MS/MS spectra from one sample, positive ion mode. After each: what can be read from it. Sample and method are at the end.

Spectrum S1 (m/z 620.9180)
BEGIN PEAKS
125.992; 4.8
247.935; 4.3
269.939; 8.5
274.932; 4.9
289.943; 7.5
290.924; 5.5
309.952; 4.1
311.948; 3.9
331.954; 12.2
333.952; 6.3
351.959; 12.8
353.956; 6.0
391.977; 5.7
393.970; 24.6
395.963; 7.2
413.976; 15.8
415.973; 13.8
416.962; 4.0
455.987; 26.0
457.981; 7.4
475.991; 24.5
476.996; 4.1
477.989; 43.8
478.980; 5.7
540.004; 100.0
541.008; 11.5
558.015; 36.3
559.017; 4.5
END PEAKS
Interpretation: Reads as inorganic or metal-containing ion. Estimated probability 0.80. RT = 37 s

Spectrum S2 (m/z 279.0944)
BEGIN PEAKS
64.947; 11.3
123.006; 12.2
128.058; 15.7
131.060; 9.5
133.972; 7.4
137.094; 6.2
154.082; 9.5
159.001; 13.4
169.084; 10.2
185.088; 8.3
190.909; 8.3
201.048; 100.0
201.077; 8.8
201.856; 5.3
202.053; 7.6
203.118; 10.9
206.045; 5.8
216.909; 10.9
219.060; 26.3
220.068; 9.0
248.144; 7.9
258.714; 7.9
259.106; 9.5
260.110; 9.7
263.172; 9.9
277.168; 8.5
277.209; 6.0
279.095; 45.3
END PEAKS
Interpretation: Tentatively Triphenylphosphine oxide, O=P(c1ccccc1)(c1ccccc1)c1ccccc1 (C18H15OP, [M+H]+). Likely class: Benzene and substituted derivatives. Estimated probability 0.58. RT = 333 s.
Structure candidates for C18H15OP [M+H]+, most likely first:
Triphenylphosphine oxide, O=P(c1ccccc1)(c1ccccc1)c1ccccc1: 0.58
other: 0.42
Peaks:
201.048 = C12H10OP+
279.095 = precursor

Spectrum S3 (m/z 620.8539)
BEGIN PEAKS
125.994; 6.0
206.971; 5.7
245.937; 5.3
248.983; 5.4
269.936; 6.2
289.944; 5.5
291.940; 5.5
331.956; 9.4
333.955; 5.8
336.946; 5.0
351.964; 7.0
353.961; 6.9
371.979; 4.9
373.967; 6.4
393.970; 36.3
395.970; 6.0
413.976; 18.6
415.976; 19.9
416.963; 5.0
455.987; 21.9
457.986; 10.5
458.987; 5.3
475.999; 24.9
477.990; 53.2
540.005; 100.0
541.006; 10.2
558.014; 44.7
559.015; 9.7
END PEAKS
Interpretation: Reads as inorganic or metal-containing ion. Estimated probability 0.80. RT = 332 s

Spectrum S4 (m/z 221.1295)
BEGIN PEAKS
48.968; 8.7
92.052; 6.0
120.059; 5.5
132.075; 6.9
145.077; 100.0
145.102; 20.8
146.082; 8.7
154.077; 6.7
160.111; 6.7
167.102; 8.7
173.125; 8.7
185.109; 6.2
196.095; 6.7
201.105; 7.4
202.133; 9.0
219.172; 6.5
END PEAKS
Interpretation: Candidate ion formulas, none certain: C12H17N2O2+, score 0.14. RT = 142 s

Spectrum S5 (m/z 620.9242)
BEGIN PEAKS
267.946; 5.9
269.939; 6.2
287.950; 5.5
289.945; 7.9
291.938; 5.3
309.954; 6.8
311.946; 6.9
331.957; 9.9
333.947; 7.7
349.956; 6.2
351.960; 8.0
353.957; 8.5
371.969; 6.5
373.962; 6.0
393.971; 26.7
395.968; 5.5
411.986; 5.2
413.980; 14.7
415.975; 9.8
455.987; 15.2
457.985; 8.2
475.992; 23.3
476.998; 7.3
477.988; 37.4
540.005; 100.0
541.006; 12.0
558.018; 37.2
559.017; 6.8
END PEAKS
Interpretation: Reads as inorganic or metal-containing ion. Estimated probability 0.80. RT = 274 s

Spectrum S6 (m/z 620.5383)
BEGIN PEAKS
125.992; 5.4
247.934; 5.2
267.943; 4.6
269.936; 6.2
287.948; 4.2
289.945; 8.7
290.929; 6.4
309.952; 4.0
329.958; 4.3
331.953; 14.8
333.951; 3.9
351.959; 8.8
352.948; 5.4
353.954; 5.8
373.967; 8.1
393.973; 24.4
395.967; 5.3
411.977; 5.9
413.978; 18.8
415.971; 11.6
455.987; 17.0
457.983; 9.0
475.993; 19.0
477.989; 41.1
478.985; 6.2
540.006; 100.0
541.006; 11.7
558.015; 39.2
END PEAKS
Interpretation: Reads as inorganic or metal-containing ion. Estimated probability 0.80. RT = 73 s

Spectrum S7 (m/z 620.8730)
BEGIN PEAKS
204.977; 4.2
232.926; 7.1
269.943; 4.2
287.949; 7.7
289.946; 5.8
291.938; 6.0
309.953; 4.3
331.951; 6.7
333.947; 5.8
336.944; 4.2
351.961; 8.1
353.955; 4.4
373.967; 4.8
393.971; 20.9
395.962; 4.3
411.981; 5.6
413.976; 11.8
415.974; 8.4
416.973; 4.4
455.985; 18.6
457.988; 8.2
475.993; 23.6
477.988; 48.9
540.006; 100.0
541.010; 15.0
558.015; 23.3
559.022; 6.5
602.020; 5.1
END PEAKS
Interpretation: Reads as inorganic or metal-containing ion. Estimated probability 0.80. RT = 326 s

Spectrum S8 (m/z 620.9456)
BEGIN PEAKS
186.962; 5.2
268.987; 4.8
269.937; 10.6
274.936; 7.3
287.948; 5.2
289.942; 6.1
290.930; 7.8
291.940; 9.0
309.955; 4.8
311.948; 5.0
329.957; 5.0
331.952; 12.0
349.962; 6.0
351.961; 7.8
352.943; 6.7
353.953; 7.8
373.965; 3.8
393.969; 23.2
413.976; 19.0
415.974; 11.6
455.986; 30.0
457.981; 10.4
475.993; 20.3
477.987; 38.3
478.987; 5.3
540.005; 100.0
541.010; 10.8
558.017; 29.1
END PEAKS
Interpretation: Reads as inorganic or metal-containing ion. Estimated probability 0.80. RT = 32 s

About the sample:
Mass spectrometer: impact
Sample metadata: extract: carbon solid-phase filter; material: sea surface water; method: injection 20 uL
Study: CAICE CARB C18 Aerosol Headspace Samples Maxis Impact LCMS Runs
Keywords: CAICE
Accession: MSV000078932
